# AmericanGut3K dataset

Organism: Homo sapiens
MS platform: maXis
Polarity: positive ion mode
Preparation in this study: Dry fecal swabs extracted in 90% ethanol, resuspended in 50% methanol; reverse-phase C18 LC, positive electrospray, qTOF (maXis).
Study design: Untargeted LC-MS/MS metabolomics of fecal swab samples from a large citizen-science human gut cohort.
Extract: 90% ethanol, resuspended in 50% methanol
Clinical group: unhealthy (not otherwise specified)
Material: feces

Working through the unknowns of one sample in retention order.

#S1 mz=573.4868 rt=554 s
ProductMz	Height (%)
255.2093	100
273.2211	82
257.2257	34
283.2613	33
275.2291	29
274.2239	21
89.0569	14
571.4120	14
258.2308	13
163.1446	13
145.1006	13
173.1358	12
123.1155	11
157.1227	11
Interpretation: Ion formula probably C37H65O4+.
Peaks:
- m/z 283.2613 C18H35O2+
- m/z 273.2211 C19H29O+
- m/z 257.2257 C19H29+
- m/z 255.2093 C19H27+
- m/z 145.1006 C11H13+
- m/z 123.1155 C9H15+

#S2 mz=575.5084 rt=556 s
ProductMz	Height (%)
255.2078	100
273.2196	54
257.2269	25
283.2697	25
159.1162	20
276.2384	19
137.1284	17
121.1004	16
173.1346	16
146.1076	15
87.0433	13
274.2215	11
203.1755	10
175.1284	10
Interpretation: Small ions: 159.1162 C12H15+, 121.1004 C9H13+, 87.0433 C4H7O2+.

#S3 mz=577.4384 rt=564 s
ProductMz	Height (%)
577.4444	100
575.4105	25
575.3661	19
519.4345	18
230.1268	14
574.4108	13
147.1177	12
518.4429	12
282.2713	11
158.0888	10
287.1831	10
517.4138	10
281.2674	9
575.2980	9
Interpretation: Ion formula probably C33H62NaO6+. This ion alone may not settle the call.

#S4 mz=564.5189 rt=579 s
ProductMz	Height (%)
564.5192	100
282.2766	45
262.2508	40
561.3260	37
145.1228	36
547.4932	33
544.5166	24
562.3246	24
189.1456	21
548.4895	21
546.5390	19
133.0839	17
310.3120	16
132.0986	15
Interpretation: Precursor loses NH3 to 547.4932.

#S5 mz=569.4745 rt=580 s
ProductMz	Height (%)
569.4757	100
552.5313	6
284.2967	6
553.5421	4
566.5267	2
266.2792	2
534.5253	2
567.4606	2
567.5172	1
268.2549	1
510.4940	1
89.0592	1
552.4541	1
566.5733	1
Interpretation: Small ions: 89.0592 C4H9O2+. Commonly read as 89.0592 (polyethylene glycol unit), though other structures fit.

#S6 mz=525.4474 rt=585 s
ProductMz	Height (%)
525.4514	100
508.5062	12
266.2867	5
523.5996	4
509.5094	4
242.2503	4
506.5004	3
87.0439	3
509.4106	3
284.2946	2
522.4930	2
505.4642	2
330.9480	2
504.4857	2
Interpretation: Small ions: 87.0439 C4H7O2+.

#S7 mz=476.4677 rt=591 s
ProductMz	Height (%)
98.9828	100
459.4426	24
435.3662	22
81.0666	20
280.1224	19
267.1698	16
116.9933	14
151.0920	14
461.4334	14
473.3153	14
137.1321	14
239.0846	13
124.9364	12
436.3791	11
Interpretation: Precursor loses NH3 to 459.4426. Small ions: 137.1321 C10H17+.
